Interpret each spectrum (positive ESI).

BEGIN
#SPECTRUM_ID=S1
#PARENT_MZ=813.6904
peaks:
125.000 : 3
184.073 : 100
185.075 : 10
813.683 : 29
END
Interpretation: Likely formula C47H93N2O6P ([M+H]+, ion C47H94N2O6P+). Eluted at 12.9 min.
Fragment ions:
  813.683 precursor
  184.073 C5H15NO4P+

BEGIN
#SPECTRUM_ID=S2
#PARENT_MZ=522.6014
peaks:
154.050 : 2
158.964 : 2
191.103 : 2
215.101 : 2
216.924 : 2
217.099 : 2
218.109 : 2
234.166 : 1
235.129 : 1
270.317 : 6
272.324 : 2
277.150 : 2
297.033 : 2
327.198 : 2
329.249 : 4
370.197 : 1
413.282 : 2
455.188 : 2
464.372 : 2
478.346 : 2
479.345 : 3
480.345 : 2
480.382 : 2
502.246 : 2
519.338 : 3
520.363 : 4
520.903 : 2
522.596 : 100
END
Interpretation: Best ion formula, uncertain: C36H76N+. A better scan would help confirm this. Eluted at 13.0 min.

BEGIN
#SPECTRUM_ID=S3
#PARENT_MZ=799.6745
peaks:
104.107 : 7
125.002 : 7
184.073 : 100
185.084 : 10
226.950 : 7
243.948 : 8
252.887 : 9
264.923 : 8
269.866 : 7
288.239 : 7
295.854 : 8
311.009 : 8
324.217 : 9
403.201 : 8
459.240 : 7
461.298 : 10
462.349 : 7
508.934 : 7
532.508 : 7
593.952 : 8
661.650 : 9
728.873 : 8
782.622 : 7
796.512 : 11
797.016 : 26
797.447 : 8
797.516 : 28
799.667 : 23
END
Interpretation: Best ion formula, uncertain: C46H92N2O6P+. Eluted at 12.8 min.
Fragment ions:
  799.667 precursor
  532.508 C35H66NO2+
  184.073 C5H15NO4P+
  104.107 C5H14NO+

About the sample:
Sample origin: Actinomyces naeslundii
Mass spectrometer: maXis
Study design: Oral bacterial isolate Actinomyces naeslundii was grown anaerobically in SHI medium and sampled at several time points to profile secreted peptidic small molecules by LC-MS/MS. The design compares extracts at different growth times, with two replicates each.
Sample metadata: time: 5 h; material: bacterial culture extract; medium: SHI medium
Data set: Actinomyces naeslundi oral isolate
Tags: oral bacteria lcms
